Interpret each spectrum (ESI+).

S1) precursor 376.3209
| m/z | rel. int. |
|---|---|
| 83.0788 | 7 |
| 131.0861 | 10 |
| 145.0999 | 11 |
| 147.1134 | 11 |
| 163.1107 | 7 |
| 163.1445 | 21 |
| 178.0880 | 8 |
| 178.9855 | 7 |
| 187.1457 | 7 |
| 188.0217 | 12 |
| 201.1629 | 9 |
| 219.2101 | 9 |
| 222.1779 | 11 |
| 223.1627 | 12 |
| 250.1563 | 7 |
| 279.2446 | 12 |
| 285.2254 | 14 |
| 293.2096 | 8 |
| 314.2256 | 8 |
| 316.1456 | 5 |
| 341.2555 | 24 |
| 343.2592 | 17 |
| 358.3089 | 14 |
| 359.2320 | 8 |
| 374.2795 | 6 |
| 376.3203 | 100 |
Best ion formula, uncertain: C24H42NO2+. Elutes at 341 s.

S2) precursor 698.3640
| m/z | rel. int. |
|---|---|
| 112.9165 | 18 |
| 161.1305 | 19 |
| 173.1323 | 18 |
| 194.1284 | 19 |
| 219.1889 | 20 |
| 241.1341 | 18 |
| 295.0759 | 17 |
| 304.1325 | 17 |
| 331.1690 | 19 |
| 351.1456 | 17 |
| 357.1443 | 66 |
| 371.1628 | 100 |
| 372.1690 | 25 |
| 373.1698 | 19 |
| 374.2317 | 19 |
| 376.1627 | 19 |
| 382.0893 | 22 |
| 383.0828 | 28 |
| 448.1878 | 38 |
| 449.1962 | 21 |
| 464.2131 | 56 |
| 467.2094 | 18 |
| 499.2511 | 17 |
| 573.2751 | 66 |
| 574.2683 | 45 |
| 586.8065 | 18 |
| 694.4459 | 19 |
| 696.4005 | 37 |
Fragments with one fitting formula: 173.1323 C13H17+. Elutes at 335 s.

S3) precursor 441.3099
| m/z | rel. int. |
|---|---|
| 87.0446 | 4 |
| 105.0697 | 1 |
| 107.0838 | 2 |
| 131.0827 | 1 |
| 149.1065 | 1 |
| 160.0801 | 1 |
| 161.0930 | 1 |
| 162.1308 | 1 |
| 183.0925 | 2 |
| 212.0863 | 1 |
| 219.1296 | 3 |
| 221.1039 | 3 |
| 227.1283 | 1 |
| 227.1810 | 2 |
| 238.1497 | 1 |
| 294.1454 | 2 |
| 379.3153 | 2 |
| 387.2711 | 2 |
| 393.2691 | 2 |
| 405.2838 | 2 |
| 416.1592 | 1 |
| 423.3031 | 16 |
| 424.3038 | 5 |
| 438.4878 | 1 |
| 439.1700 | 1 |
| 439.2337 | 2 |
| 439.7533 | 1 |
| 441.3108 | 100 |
Best ion formula, uncertain: C27H41N2O3+. This scan alone may not settle the call. Elutes at 306 s.

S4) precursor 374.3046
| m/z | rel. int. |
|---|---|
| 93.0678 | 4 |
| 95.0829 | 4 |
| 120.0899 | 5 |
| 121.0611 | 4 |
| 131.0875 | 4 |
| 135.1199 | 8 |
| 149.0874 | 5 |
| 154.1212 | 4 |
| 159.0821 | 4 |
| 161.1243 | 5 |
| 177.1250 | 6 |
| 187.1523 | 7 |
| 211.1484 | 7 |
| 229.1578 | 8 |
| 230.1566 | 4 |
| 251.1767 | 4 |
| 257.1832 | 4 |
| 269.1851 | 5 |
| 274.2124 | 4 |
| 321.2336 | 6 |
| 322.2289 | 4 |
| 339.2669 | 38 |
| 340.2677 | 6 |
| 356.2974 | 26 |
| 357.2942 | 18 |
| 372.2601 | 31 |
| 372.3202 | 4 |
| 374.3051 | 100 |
The ion is C24H40NO2+. Elutes at 354 s.

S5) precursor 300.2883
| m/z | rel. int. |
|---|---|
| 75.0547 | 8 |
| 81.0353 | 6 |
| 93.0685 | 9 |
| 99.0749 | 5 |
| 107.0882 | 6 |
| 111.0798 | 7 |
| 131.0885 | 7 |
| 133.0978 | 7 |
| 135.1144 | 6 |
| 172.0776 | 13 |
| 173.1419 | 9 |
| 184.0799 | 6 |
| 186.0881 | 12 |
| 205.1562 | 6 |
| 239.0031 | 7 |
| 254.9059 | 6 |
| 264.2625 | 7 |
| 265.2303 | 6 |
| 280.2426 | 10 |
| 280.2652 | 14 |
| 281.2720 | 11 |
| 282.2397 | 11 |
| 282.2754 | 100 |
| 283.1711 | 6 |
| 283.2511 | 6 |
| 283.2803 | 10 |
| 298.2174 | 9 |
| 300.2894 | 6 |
The ion is C18H38NO2+. This scan alone may not settle the call. Elutes at 353 s.

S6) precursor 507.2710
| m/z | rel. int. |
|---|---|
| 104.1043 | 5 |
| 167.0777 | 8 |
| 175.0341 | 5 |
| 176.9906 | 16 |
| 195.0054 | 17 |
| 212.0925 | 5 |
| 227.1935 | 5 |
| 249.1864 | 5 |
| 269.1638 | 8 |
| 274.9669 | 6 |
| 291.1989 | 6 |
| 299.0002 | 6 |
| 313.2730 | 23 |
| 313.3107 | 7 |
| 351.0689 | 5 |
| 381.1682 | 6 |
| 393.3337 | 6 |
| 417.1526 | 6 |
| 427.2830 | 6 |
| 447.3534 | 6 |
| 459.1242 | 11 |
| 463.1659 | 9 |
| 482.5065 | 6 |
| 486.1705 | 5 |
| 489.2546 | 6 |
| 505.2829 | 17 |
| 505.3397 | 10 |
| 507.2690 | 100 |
Best ion formula, uncertain: C29H40NaO6+. Elutes at 338 s.

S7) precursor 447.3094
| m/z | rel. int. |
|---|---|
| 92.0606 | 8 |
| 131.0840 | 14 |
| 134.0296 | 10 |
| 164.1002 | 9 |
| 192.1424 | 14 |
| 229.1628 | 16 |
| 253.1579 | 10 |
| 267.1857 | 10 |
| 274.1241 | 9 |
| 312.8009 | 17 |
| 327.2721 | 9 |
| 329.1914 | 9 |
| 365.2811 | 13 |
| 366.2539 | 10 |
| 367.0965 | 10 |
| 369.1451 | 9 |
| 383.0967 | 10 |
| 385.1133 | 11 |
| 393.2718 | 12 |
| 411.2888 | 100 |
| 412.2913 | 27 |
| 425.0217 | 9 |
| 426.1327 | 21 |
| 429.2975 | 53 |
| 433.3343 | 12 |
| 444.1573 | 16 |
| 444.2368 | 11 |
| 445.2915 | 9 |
The ion is C27H43O5+. Elutes at 321 s.

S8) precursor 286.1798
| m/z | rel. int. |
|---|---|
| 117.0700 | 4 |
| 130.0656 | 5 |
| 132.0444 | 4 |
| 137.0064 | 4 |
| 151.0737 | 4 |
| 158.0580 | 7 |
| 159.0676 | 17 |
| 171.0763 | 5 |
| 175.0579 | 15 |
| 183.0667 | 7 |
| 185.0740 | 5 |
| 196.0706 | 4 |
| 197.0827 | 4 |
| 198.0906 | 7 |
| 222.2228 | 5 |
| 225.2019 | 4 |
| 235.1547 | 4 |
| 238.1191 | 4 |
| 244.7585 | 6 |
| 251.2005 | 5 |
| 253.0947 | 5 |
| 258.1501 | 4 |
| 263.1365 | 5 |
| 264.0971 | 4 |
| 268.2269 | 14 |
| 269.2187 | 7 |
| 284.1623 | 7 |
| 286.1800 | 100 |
Likely formula C18H23NO2 ([M+H]+, ion C18H24NO2+). Elutes at 310 s.

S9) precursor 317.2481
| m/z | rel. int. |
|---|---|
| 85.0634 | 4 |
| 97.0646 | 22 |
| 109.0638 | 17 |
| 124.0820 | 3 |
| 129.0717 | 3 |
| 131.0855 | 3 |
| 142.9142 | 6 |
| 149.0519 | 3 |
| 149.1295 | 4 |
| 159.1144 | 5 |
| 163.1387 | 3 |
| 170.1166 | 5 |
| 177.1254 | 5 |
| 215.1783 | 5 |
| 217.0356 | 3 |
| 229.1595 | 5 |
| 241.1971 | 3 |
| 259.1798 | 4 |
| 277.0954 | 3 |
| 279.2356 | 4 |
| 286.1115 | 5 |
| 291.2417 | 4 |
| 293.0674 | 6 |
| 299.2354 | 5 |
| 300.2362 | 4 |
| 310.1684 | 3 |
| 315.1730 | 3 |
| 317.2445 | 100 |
The ion is C21H33O2+. This scan alone may not settle the call. Elutes at 321 s.

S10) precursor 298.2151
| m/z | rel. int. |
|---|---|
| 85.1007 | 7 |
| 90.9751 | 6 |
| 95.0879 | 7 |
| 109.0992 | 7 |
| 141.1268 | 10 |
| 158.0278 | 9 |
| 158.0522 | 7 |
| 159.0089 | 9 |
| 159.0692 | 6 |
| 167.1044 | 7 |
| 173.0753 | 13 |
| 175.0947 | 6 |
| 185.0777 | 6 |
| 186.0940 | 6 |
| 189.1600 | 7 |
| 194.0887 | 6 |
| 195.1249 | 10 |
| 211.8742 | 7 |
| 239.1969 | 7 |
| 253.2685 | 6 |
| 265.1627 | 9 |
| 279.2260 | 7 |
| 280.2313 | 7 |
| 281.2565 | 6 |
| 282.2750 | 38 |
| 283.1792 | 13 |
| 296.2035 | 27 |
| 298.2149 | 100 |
Best ion formula, uncertain: C20H28NO+. This scan alone may not settle the call. Elutes at 354 s.

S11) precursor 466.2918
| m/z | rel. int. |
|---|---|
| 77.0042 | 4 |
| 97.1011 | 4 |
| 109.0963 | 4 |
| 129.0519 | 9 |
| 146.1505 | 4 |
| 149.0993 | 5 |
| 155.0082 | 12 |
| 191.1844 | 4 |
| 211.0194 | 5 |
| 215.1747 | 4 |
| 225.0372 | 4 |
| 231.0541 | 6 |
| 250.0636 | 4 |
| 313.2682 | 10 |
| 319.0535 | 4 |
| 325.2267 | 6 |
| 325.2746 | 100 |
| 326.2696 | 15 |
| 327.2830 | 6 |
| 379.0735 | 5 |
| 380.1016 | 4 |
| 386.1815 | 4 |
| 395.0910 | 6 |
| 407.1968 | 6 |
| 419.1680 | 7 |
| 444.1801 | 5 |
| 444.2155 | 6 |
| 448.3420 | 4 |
The ion is C22H45NO7P+. Elutes at 345 s.

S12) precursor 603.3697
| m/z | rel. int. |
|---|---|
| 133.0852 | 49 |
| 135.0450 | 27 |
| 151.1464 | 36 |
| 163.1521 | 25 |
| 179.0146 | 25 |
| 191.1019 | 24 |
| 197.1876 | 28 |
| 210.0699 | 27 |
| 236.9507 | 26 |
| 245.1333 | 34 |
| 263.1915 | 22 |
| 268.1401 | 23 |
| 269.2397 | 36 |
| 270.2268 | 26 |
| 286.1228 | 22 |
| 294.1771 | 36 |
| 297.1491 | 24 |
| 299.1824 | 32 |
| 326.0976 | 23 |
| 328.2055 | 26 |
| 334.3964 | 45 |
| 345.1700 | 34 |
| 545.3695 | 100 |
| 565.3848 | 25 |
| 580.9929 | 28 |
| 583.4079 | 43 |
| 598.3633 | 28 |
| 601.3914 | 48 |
Fragments with one fitting formula: 133.0852 C6H13O3+. Possible markers: 133.0852 (polyethylene glycol unit). Elutes at 343 s.

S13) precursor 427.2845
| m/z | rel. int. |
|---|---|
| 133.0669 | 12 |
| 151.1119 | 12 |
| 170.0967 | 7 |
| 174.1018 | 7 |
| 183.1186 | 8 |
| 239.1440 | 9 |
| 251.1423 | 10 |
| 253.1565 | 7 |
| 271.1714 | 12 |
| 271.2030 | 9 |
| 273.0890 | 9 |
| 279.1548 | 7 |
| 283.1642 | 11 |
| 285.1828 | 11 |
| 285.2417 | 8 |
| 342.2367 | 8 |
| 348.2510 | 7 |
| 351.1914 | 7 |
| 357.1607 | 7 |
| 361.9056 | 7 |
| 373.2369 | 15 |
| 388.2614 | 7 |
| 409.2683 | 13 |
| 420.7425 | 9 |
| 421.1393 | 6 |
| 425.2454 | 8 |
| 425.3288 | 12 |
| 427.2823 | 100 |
Best ion formula, uncertain: C27H39O4+. This scan alone may not settle the call. Elutes at 314 s.

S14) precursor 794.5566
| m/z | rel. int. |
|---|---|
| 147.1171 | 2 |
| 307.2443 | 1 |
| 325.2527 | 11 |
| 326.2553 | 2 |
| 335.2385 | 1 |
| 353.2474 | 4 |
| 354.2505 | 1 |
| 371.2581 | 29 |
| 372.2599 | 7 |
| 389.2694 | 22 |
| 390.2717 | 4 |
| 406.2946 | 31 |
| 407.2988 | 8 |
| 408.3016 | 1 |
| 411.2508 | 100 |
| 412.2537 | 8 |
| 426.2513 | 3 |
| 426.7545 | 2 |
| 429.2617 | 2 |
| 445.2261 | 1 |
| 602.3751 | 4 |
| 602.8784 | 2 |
Best ion formula, uncertain: C48H76NO8+. This ion alone may not settle the call. Elutes at 318 s.
Peaks: m/z 411.2508 C26H35O4+ | m/z 406.2946 C24H40NO4+ | m/z 389.2694 C27H35NO+• | m/z 371.2581 C27H33N+•

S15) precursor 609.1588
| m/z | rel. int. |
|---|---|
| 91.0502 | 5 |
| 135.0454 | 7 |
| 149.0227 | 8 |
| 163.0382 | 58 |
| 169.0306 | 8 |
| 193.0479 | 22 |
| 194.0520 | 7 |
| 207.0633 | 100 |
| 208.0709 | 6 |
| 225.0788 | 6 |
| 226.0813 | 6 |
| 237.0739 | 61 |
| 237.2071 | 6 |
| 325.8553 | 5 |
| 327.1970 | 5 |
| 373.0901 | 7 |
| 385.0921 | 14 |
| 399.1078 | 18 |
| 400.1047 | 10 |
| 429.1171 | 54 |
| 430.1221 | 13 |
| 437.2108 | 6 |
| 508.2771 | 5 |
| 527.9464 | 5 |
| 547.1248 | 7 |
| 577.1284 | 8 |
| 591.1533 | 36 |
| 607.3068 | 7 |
Likely formula C31H28O13 ([M+H]+, ion C31H29O13+). This scan alone may not settle the call. Elutes at 347 s.
Peaks: m/z 429.1171 C22H21O9+ | m/z 373.0901 C19H17O8+ | m/z 237.0739 C12H13O5+ | m/z 193.0479 C10H9O4+ | m/z 163.0382 C9H7O3+ | m/z 149.0227 C8H5O3+

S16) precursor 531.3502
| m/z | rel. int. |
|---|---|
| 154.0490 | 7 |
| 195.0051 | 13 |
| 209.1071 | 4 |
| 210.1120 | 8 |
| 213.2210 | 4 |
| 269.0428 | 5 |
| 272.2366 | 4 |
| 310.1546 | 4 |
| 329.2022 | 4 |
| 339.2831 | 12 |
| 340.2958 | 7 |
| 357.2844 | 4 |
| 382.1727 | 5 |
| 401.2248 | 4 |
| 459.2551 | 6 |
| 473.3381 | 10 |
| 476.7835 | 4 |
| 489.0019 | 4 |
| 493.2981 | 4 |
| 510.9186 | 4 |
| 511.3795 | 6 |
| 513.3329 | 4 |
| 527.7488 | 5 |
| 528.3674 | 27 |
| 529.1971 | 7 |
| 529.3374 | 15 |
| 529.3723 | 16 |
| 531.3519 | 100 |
Fragments with one fitting formula: 154.0490 C7H8NO3+. Elutes at 347 s.

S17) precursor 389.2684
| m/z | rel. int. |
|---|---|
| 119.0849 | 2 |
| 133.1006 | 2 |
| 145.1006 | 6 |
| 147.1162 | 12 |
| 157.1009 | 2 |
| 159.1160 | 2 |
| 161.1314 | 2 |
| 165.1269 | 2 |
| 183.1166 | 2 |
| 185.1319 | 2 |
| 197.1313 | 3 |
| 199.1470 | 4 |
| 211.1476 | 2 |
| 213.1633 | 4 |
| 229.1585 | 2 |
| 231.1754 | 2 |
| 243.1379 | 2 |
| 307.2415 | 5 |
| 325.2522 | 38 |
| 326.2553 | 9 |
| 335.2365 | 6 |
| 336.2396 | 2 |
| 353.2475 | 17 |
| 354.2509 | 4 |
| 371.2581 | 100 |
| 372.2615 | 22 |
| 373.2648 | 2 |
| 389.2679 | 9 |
The ion is C24H37O4+. Elutes at 317 s.

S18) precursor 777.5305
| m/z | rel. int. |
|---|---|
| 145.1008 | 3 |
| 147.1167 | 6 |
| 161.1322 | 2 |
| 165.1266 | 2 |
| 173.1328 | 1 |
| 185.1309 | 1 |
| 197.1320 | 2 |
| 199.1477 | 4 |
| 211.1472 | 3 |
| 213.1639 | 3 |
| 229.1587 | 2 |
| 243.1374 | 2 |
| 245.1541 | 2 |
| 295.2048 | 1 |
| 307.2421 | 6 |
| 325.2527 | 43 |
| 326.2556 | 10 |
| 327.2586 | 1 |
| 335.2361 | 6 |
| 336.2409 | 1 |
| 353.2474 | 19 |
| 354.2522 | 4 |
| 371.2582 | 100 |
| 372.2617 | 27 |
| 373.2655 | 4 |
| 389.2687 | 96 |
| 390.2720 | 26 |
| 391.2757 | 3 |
The ion is C48H73O8+. Elutes at 317 s.

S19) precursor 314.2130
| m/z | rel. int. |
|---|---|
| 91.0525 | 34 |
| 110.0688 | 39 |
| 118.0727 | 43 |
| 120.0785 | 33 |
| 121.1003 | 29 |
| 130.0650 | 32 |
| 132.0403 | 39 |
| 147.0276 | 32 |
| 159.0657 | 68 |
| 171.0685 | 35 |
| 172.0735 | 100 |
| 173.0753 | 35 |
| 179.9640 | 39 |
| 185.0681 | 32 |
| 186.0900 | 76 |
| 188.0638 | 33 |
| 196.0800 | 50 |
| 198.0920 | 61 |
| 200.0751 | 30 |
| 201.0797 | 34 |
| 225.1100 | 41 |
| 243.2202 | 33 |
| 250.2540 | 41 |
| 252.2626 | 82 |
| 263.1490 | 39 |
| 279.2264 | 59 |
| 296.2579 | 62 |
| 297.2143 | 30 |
Fragments with one fitting formula: 130.0650 C9H8N+, 121.1003 C9H13+. Possible markers: 130.0650 (indole methylene). Elutes at 354 s.

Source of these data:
Source: Homo sapiens
Mass spectrometer: maXis
Study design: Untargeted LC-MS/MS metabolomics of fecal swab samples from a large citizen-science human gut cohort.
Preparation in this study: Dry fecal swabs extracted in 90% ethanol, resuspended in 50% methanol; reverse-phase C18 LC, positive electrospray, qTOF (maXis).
Clinical group: unhealthy (not otherwise specified)
Material: feces
Extract: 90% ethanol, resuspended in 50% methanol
Title: AmericanGut3K dataset
